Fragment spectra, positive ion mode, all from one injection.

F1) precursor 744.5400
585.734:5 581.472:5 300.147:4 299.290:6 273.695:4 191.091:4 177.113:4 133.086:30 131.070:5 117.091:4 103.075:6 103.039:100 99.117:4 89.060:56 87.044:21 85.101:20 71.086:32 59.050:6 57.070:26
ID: [M+NH4]+ of C37H74O13; a weak lead is CCCCCCCCCCCCCCCOCCOCCOCCOCCOCCOCCOCCOCCOCCOCCOCC(=O)O or something close to it. Class: Carboxylic acids and derivatives. Confidence 0.57. RT = 472 s.
Structure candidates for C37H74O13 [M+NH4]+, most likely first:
- CCCCCCCCCCCCCCCOCCOCCOCCOCCOCCOCCOCCOCCOCCOCCOCC(=O)O: 0.57
- not listed: 0.43
Peak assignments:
- 57.070 C4H9+
- 59.050 C3H7O+
- 71.086 C5H11+
- 85.101 C6H13+
- 87.044 C4H7O2+
- 89.060 C4H9O2+
- 103.039 C4H7O3+
- 103.075 C5H11O2+
- 131.070 C6H11O3+
- 133.086 C6H13O3+
- 177.113 C8H17O4+
- 191.091 C8H15O5+

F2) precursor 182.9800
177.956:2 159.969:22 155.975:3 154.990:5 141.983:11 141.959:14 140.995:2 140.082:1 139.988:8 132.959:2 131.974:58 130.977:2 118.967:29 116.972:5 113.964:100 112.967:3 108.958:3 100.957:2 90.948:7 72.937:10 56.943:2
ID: Likely inorganic or metal-containing ion. Confidence 0.80. RT = 529 s

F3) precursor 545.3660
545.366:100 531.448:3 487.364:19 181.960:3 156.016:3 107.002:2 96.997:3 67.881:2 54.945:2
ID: [M+Na]+ of C27H54O9; a weak lead is CCCCCCCCCCCCCOCCOCCOCCOCCOCCOCCOCC(=O)O or something close to it. Class: Carboxylic acids and derivatives. This ion alone may not settle the call. Confidence 0.62. RT = 439 s

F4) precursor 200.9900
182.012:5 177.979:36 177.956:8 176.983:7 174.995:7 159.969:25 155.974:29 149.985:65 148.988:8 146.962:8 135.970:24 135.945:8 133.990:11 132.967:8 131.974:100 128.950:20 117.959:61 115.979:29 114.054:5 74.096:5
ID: Likely inorganic or metal-containing ion. Confidence 0.80. RT = 479 s

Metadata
Organism or sample type: Homo sapiens
Mass spectrometer: Q Exactive
Material: saliva
Extract: 80% methanol
Time: 16:00 h
Title: SEED - Saliva Dataset
Accession: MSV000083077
